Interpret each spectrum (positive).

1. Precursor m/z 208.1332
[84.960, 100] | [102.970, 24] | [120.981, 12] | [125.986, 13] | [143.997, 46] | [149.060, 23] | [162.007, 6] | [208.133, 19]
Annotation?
Ion formula probably C12H18NO2+. Some main peaks are unassigned, so the spectrum may be mixed. Retention 1.6 min.

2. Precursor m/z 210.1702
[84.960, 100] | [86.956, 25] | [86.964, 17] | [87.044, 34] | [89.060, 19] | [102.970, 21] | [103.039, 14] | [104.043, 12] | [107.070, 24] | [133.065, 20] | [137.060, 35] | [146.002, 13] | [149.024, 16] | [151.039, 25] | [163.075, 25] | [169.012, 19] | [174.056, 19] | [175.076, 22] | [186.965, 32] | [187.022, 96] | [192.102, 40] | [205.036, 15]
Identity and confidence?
Ion formula C9H24NO4+; adduct and structure open. This scan alone may not settle the call. Some main peaks are unassigned, so the spectrum may be mixed. Retention 1.9 min.

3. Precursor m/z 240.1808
[89.060, 100] <C4H9O2+ (loss of C6H17NO3)> | [90.063, 42] | [103.039, 5] <C4H7O3+ (loss of C6H19NO2)> | [107.070, 5] <C4H11O3+ (loss of C6H15NO2)> | [133.086, 38] | [134.089, 26] | [151.097, 6] <C6H15O4+ (loss of C4H11NO)> | [177.113, 6] <C8H17O4+ (loss of C2H9NO)> | [195.079, 6] | [195.123, 71] <C8H19O5+ (loss of C2H7N)>
What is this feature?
Tentatively 3,6,9,12-Tetraoxatetradecan-1-ol, CCOCCOCCOCCOCCO or a related isomer (C10H22O5, [M+NH4]+). Class: Organooxygen compounds. Confidence 0.52. Retention 2.0 min.
Possible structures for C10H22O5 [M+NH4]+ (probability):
3,6,9,12-Tetraoxatetradecan-1-ol, CCOCCOCCOCCOCCO 44%
none of these 56%

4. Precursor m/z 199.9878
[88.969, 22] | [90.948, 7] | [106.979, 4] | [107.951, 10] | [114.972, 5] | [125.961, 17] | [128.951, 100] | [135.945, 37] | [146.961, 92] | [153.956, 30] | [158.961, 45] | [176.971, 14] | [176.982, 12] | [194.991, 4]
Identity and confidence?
Likely inorganic or metal-containing ion. Confidence 0.80. Retention 1.4 min.

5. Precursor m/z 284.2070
[89.060, 57] <C4H9O2+ (loss of C8H21NO4)> | [133.086, 55] <C6H13O3+ (loss of C6H17NO3)> | [151.097, 6] <C6H15O4+ (loss of C6H15NO2)> | [177.112, 11] | [195.123, 4] <C8H19O5+ (loss of C4H11NO)> | [239.149, 100] <C10H23O6+ (loss of C2H7N)>
Annotation?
Tentatively 3,6,9,12,15-Pentaoxaheptadecan-1-ol, CCOCCOCCOCCOCCOCCO (C12H26O6, [M+NH4]+). Class: Organooxygen compounds. Confidence 0.55. Retention 1.8 min.
Possible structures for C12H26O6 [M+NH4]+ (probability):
3,6,9,12,15-Pentaoxaheptadecan-1-ol, CCOCCOCCOCCOCCOCCO 55%
none of these 45%

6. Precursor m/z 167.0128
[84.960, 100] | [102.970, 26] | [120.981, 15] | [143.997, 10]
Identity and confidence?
Likely inorganic or metal-containing ion. Confidence 0.80. Retention 1.7 min.

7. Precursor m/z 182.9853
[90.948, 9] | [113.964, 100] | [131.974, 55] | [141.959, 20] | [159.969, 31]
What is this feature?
Likely inorganic or metal-containing ion. Confidence 0.80. Retention 2.0 min.

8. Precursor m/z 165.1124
[89.060, 46] <C4H9O2+ (loss of C3H8O2)> | [101.025, 6] | [103.075, 100] <C5H11O2+ (*CCOCCOC)> | [133.086, 4] <C6H13O3+ (loss of CH4O)> | [141.979, 11] | [142.026, 6] | [165.113, 4] <C7H17O4+ precursor>
Best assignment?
Likely Triethylene glycol monomethyl ether, COCCOCCOCCO (C7H16O4, [M+H]+). Class: Organooxygen compounds. Confidence 0.72. Retention 2.1 min.
Possible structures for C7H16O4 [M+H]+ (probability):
Triethylene glycol monomethyl ether, COCCOCCOCCO 72%
1-[1-(1-methoxyethoxy)ethoxy]ethanol, COC(C)OC(C)OC(C)O 4%
none of these 24%

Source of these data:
MS platform: Q Exactive
This injection: run type: blank
Dataset: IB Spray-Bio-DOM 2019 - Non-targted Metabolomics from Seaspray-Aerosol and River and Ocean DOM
